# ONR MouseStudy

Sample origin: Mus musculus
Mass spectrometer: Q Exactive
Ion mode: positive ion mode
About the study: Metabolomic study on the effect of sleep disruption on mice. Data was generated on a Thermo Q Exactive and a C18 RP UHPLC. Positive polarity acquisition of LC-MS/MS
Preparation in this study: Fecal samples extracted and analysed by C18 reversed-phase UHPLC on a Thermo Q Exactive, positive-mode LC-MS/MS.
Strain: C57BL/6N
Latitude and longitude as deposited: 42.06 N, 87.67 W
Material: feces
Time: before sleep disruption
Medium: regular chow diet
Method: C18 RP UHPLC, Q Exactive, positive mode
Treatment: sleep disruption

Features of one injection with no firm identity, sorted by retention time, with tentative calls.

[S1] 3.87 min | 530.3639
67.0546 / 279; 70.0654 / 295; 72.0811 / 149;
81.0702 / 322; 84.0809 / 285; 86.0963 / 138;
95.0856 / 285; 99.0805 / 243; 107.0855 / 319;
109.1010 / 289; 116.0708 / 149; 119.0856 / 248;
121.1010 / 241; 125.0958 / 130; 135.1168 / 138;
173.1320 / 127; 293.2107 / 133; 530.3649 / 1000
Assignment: Ranked ion formulas (unconfirmed): C35H48NO3+ (score 0.26, explains 96%). Fragments with one fitting formula: 135.1168 C10H15+, 119.0856 C9H11+, 116.0708 C5H10NO2+, 109.1010 C8H13+, 107.0855 C8H11+, 95.0856 C7H11+, 86.0963 C5H12N+, 84.0809 C5H10N+, 81.0702 C6H9+, 72.0811 C4H10N+, 70.0654 C4H8N+, 67.0546 C5H7+.

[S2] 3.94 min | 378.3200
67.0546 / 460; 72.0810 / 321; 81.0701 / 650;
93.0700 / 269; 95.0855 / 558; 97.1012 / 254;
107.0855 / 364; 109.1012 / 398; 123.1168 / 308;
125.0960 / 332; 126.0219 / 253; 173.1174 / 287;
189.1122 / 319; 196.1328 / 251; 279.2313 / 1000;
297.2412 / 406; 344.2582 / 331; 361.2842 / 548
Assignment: Best ion formula, uncertain: C20H44NO5+.
Peaks:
  67.0546 C5H7+
  81.0701 C6H9+
  93.0700 C7H9+
  95.0855 C7H11+
  97.1012 C7H13+
  107.0855 C8H11+
  109.1012 C8H13+
  123.1168 C9H15+
  125.0960 C8H13O+
  173.1174 C9H17O3+
  189.1122 C9H17O4+
  196.1328 C11H18NO2+
  279.2313 C18H31O2+
  297.2412 C18H33O3+

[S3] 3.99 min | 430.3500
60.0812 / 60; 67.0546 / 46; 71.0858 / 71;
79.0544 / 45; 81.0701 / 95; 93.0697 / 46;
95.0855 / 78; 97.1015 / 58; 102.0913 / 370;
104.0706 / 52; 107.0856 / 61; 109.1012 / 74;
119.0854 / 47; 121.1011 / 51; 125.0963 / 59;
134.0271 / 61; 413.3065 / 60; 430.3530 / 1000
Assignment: Ranked ion formulas (unconfirmed): C24H48NO5+ (score 0.34, explains 90%). Fragments with one fitting formula: 119.0854 C9H11+, 109.1012 C8H13+, 107.0856 C8H11+, 104.0706 C4H10NO2+, 97.1015 C7H13+, 95.0855 C7H11+, 93.0697 C7H9+, 81.0701 C6H9+, 79.0544 C6H7+, 71.0858 C5H11+, 67.0546 C5H7+, 60.0812 C3H10N+.

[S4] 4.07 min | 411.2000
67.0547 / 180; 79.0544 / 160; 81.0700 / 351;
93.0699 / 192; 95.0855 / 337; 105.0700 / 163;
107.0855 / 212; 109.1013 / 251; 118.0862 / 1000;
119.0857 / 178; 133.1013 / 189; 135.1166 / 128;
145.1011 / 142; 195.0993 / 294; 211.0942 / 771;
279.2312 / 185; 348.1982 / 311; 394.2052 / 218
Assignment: Fragments with one fitting formula: 145.1011 C11H13+, 135.1166 C10H15+, 119.0857 C9H11+, 118.0862 C5H12NO2+, 109.1013 C8H13+, 107.0855 C8H11+, 105.0700 C8H9+, 95.0855 C7H11+, 93.0699 C7H9+, 81.0700 C6H9+, 79.0544 C6H7+, 67.0547 C5H7+.

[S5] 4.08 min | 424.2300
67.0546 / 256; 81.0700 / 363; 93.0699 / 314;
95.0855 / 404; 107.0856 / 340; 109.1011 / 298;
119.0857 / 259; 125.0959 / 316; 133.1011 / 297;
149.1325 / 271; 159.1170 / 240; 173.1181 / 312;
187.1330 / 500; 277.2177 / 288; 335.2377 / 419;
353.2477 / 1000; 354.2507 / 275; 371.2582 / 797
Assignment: Fragments with one fitting formula: 159.1170 C12H15+, 149.1325 C11H17+, 119.0857 C9H11+, 109.1011 C8H13+, 107.0856 C8H11+, 95.0855 C7H11+, 93.0699 C7H9+, 81.0700 C6H9+, 67.0546 C5H7+.

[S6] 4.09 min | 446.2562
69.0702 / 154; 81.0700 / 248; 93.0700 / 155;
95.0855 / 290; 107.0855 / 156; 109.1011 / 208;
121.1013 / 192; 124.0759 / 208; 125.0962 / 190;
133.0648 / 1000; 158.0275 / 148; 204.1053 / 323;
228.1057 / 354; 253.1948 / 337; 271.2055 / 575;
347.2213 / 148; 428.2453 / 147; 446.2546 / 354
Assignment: Best ion formula, uncertain: C22H40NO6S+.
Peaks:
  69.0702 C5H9+
  81.0700 C6H9+
  93.0700 C7H9+
  95.0855 C7H11+
  107.0855 C8H11+
  109.1011 C8H13+
  124.0759 C7H10NO+
  125.0962 C8H13O+
  133.0648 C9H9O+
  158.0275 C6H8NO2S+
  204.1053 C9H18NO2S+
  228.1057 C11H18NO2S+
  253.1948 C19H25+
  271.2055 C19H27O+
  347.2213 C21H31O4+
  428.2453 C22H38NO5S+
  446.2546 C22H40NO6S+ (precursor)

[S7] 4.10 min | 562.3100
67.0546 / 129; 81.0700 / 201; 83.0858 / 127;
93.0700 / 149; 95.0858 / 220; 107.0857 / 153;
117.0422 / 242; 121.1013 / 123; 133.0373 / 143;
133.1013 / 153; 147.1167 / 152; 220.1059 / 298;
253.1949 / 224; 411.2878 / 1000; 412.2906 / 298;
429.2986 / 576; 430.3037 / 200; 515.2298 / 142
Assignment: Fragments with one fitting formula: 147.1167 C11H15+, 107.0857 C8H11+, 95.0858 C7H11+, 93.0700 C7H9+, 83.0858 C6H11+, 81.0700 C6H9+, 67.0546 C5H7+.

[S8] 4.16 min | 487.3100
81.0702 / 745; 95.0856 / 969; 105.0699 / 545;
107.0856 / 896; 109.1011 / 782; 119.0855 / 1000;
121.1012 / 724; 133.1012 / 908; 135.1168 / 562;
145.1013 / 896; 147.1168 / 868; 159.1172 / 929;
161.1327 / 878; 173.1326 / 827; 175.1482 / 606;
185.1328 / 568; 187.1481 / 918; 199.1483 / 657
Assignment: Ranked ion formulas (unconfirmed): C35H39N2+ (score 0.14, explains 100%); C26H47O6S+ (score 0.09, explains 100%). Fragments with one fitting formula: 173.1326 C13H17+, 161.1327 C12H17+, 159.1172 C12H15+, 147.1168 C11H15+, 145.1013 C11H13+, 135.1168 C10H15+, 119.0855 C9H11+, 109.1011 C8H13+, 107.0856 C8H11+, 105.0699 C8H9+, 95.0856 C7H11+, 81.0702 C6H9+.

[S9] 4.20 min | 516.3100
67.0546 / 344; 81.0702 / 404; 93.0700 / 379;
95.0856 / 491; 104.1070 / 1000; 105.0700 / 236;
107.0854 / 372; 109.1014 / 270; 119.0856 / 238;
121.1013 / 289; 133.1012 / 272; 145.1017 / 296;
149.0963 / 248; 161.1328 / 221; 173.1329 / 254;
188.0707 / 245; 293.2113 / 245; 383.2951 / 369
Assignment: Ranked ion formulas (unconfirmed): C33H42NO4+ (score 0.28, explains 100%); C26H47NO7P+ (score 0.17, explains 100%). Fragments with one fitting formula: 173.1329 C13H17+, 161.1328 C12H17+, 145.1017 C11H13+, 119.0856 C9H11+, 109.1014 C8H13+, 107.0854 C8H11+, 105.0700 C8H9+, 104.1070 C5H14NO+, 95.0856 C7H11+, 93.0700 C7H9+, 81.0702 C6H9+, 67.0546 C5H7+.

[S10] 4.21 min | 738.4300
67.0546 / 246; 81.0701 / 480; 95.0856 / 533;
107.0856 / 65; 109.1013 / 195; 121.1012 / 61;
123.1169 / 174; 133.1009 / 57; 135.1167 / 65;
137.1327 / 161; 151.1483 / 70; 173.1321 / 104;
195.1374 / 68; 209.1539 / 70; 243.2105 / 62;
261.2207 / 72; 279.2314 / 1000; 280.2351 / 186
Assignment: Best ion formula, uncertain: C36H68NO10S2+. Another ion of the same compound would help confirm this.
Peaks:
  67.0546 C5H7+
  81.0701 C6H9+
  95.0856 C7H11+
  107.0856 C8H11+
  109.1013 C8H13+
  123.1169 C9H15+
  135.1167 C10H15+
  137.1327 C10H17+
  151.1483 C11H19+
  173.1321 C13H17+
  195.1374 C12H19O2+
  209.1539 C13H21O2+
  243.2105 C18H27+
  261.2207 C18H29O+
  279.2314 C18H31O2+

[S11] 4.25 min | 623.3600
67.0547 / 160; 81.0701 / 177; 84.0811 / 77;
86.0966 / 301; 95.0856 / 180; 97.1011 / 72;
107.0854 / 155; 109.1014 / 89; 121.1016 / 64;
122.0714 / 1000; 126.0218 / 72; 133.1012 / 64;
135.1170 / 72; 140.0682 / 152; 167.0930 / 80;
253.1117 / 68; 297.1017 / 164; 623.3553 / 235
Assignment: Fragments with one fitting formula: 135.1170 C10H15+, 109.1014 C8H13+, 107.0854 C8H11+, 97.1011 C7H13+, 95.0856 C7H11+, 86.0966 C5H12N+, 84.0811 C5H10N+, 81.0701 C6H9+, 67.0547 C5H7+.

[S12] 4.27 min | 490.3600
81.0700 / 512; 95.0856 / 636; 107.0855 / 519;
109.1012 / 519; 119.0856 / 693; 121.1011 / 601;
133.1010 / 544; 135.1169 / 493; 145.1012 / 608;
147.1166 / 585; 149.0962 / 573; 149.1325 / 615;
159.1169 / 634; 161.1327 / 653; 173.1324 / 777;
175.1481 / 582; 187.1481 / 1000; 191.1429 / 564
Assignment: Fragments with one fitting formula: 173.1324 C13H17+, 161.1327 C12H17+, 159.1169 C12H15+, 149.1325 C11H17+, 147.1166 C11H15+, 145.1012 C11H13+, 135.1169 C10H15+, 119.0856 C9H11+, 109.1012 C8H13+, 107.0855 C8H11+, 95.0856 C7H11+, 81.0700 C6H9+.

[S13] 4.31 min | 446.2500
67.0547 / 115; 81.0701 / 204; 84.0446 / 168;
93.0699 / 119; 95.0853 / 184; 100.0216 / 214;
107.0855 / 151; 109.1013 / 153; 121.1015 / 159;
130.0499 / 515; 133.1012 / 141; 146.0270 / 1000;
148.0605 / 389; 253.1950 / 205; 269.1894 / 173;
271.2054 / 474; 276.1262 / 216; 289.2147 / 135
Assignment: Fragments with one fitting formula: 130.0499 C5H8NO3+, 109.1013 C8H13+, 107.0855 C8H11+, 95.0853 C7H11+, 93.0699 C7H9+, 84.0446 C4H6NO+, 81.0701 C6H9+, 67.0547 C5H7+.

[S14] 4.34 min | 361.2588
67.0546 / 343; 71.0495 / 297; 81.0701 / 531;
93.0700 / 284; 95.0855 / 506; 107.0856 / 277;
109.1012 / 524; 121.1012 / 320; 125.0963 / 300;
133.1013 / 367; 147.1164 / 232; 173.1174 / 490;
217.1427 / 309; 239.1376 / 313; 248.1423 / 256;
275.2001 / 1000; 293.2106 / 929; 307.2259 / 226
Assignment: Tentatively the lipid FA 18:1;O4 methyl ester (C19H36O6, [M+H]+).
Peaks:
  67.0546 C5H7+
  71.0495 C4H7O+
  81.0701 C6H9+
  93.0700 C7H9+
  95.0855 C7H11+
  107.0856 C8H11+
  109.1012 C8H13+
  125.0963 C8H13O+
  147.1164 C11H15+
  173.1174 C9H17O3+
  217.1427 C11H21O4+
  275.2001 C18H27O2+
  293.2106 C18H29O3+
  307.2259 C19H31O3+

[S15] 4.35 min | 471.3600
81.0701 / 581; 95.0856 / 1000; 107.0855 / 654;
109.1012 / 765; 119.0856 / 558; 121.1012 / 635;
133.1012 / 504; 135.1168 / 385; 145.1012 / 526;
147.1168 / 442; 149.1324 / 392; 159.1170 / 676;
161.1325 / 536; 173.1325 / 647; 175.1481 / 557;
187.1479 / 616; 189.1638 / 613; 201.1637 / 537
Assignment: Ranked ion formulas (unconfirmed): C34H47O+ (score 0.41, explains 100%). Fragments with one fitting formula: 173.1325 C13H17+, 161.1325 C12H17+, 159.1170 C12H15+, 149.1324 C11H17+, 147.1168 C11H15+, 145.1012 C11H13+, 135.1168 C10H15+, 119.0856 C9H11+, 109.1012 C8H13+, 107.0855 C8H11+, 95.0856 C7H11+, 81.0701 C6H9+.

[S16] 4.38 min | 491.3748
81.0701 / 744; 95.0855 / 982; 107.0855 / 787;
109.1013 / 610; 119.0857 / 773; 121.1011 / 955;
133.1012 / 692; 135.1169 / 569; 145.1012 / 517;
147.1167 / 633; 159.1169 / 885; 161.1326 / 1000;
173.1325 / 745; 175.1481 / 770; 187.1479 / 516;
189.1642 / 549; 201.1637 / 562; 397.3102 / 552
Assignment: C30H51O5+; most likely C30H50O5 as [M+H]+. No structure assigned. Class: Prenol lipids.
Peaks:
  81.0701 C6H9+
  95.0855 C7H11+
  107.0855 C8H11+
  109.1013 C8H13+
  119.0857 C9H11+
  135.1169 C10H15+
  145.1012 C11H13+
  147.1167 C11H15+
  159.1169 C12H15+
  161.1326 C12H17+
  173.1325 C13H17+
  175.1481 C13H19+
  187.1479 C14H19+
  189.1642 C14H21+
  201.1637 C15H21+
  397.3102 C27H41O2+

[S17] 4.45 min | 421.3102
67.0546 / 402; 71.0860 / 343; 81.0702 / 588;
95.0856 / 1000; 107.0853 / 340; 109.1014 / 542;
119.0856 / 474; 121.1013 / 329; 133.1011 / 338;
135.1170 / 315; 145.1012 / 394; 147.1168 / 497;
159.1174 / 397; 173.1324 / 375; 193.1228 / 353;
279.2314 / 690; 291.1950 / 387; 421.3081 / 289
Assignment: Ion formula C29H41O2+; adduct and structure open. A better scan would help confirm this.
Peaks:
  67.0546 C5H7+
  71.0860 C5H11+
  81.0702 C6H9+
  95.0856 C7H11+
  107.0853 C8H11+
  109.1014 C8H13+
  119.0856 C9H11+
  135.1170 C10H15+
  145.1012 C11H13+
  147.1168 C11H15+
  159.1174 C12H15+
  173.1324 C13H17+
  193.1228 C12H17O2+
  279.2314 C18H31O2+
  421.3081 C29H41O2+ (precursor)

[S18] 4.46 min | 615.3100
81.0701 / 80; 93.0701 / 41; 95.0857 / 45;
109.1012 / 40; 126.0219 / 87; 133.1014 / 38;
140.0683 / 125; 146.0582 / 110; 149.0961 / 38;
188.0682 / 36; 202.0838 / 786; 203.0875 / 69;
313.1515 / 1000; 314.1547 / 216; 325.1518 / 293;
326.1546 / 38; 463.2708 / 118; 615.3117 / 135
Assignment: Tentatively Urobilinogen, CCC1=C(C)C(Cc2[nH]c(Cc3[nH]c(CC4NC(=O)C(C)=C4CC)c(C)c3CCC(=O)O)c(CCC(=O)O)c2C)NC1=O (C33H44N4O6, [M+Na]+). Class: Tetrapyrroles and derivatives.
Peaks:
  81.0701 C6H9+
  93.0701 C7H9+
  95.0857 C7H11+
  140.0683 C5H11NNaO2+
  146.0582 C7H9NNaO+
  615.3117 C33H44N4NaO6+ (precursor)
Candidates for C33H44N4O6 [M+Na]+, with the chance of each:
  Urobilinogen, CCC1=C(C)C(Cc2[nH]c(Cc3[nH]c(CC4NC(=O)C(C)=C4CC)c(C)c3CCC(=O)O)c(CCC(=O)O)c2C)NC1=O, p=0.70
  CCC1=C(C)C(Cc2[nH]c(Cc3[nH]c(CC4NC(=O)C(CC)=C4C)c(C)c3CCC(=O)O)c(CCC(=O)O)c2C)NC1=O, p=0.08
  something else, p=0.22

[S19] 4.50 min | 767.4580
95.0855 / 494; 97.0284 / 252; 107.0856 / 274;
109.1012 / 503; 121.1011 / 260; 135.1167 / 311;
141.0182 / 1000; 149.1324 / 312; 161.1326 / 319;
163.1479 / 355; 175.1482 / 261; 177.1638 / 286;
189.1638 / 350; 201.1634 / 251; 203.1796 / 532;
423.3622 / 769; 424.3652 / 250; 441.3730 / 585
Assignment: [M+H]+ of C41H66O13; probably Soyasaponin IV, CC1(C)CC(O)C2(C)CCC3(C)C(=CCC4C5(C)CCC(OC6OC(C(=O)O)C(O)C(O)C6OC6OCC(O)C(O)C6O)C(C)(CO)C5CCC43C)C2C1 or a near isomer.
Peaks:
  95.0855 C7H11+
  97.0284 C5H5O2+
  107.0856 C8H11+
  109.1012 C8H13+
  135.1167 C10H15+
  141.0182 C6H5O4+
  149.1324 C11H17+
  161.1326 C12H17+
  163.1479 C12H19+
  175.1482 C13H19+
  177.1638 C13H21+
  189.1638 C14H21+
  201.1634 C15H21+
  203.1796 C15H23+
  423.3622 C30H47O+
  441.3730 C30H49O2+
Candidates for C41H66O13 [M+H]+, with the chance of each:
  Soyasaponin IV, CC1(C)CC(O)C2(C)CCC3(C)C(=CCC4C5(C)CCC(OC6OC(C(=O)O)C(O)C(O)C6OC6OCC(O)C(O)C6O)C(C)(CO)C5CCC43C)C2C1, p=0.18
  something else, p=0.82

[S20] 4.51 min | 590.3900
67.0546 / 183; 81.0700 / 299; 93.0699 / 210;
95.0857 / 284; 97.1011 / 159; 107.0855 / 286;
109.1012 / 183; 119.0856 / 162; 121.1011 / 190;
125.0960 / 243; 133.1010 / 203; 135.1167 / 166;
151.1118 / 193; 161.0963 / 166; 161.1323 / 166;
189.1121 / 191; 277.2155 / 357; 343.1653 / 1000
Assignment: Ranked ion formulas (unconfirmed): C30H56NO10+ (score 0.31, explains 96%). Fragments with one fitting formula: 161.1323 C12H17+, 135.1167 C10H15+, 119.0856 C9H11+, 109.1012 C8H13+, 107.0855 C8H11+, 97.1011 C7H13+, 95.0857 C7H11+, 93.0699 C7H9+, 81.0700 C6H9+, 67.0546 C5H7+.

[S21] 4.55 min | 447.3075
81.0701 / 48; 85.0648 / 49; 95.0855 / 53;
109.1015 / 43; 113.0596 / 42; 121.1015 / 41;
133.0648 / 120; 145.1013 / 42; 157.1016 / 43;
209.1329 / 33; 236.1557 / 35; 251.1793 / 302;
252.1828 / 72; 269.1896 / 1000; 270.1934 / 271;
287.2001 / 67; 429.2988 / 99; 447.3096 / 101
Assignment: C27H43O5+; most likely C27H42O5 as [M+H]+. No structure assigned. Class: Steroids and steroid derivatives.
Peaks:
  81.0701 C6H9+
  85.0648 C5H9O+
  95.0855 C7H11+
  109.1015 C8H13+
  113.0596 C6H9O2+
  133.0648 C9H9O+
  145.1013 C11H13+
  157.1016 C12H13+
  269.1896 C19H25O+
  287.2001 C19H27O2+
  429.2988 C27H41O4+
  447.3096 C27H43O5+ (precursor)

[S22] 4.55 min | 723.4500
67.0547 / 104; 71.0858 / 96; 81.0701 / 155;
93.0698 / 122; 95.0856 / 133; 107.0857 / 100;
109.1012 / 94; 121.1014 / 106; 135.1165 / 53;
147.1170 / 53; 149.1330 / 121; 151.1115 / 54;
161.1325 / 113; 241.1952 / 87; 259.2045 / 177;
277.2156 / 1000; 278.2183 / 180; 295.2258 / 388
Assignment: Ranked ion formulas (unconfirmed): C36H67O14+ (score 0.28, explains 94%). Fragments with one fitting formula: 161.1325 C12H17+, 149.1330 C11H17+, 147.1170 C11H15+, 135.1165 C10H15+, 109.1012 C8H13+, 107.0857 C8H11+, 95.0856 C7H11+, 93.0698 C7H9+, 81.0701 C6H9+, 71.0858 C5H11+, 67.0547 C5H7+.

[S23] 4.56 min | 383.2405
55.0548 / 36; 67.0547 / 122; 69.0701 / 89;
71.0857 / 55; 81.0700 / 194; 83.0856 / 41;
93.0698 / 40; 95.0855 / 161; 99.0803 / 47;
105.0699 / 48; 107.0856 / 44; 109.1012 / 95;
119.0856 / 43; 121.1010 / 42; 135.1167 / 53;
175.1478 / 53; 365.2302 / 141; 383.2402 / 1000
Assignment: Losses from the precursor: H2O to 365.2302. Fragments with one fitting formula: 135.1167 C10H15+, 119.0856 C9H11+, 109.1012 C8H13+, 107.0856 C8H11+, 105.0699 C8H9+, 95.0855 C7H11+, 93.0698 C7H9+, 83.0856 C6H11+, 81.0700 C6H9+, 71.0857 C5H11+, 69.0701 C5H9+, 67.0547 C5H7+, 55.0548 C4H7+.

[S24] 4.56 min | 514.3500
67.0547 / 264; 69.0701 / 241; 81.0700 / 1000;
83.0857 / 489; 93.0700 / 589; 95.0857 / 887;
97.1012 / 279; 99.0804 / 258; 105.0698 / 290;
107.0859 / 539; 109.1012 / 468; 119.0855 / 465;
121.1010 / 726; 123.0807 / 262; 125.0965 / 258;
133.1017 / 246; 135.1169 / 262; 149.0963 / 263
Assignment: Ranked ion formulas (unconfirmed): C31H48NO5+ (score 0.16, explains 96%); C24H53NO8P+ (score 0.10, explains 96%). Fragments with one fitting formula: 135.1169 C10H15+, 119.0855 C9H11+, 109.1012 C8H13+, 107.0859 C8H11+, 105.0698 C8H9+, 97.1012 C7H13+, 95.0857 C7H11+, 93.0700 C7H9+, 83.0857 C6H11+, 81.0700 C6H9+, 69.0701 C5H9+, 67.0547 C5H7+.

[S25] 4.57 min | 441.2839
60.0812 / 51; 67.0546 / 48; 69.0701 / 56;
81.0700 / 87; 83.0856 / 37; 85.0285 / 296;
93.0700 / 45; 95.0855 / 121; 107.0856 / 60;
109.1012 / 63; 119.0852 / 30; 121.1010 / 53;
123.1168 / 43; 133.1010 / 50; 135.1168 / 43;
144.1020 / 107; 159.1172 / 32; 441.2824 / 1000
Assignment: Ranked ion formulas (unconfirmed): C25H37N4O3+ (score 0.16, explains 100%). Fragments with one fitting formula: 159.1172 C12H15+, 135.1168 C10H15+, 123.1168 C9H15+, 119.0852 C9H11+, 109.1012 C8H13+, 107.0856 C8H11+, 95.0855 C7H11+, 93.0700 C7H9+, 85.0285 C4H5O2+, 83.0856 C6H11+, 81.0700 C6H9+, 69.0701 C5H9+, 67.0546 C5H7+, 60.0812 C3H10N+.
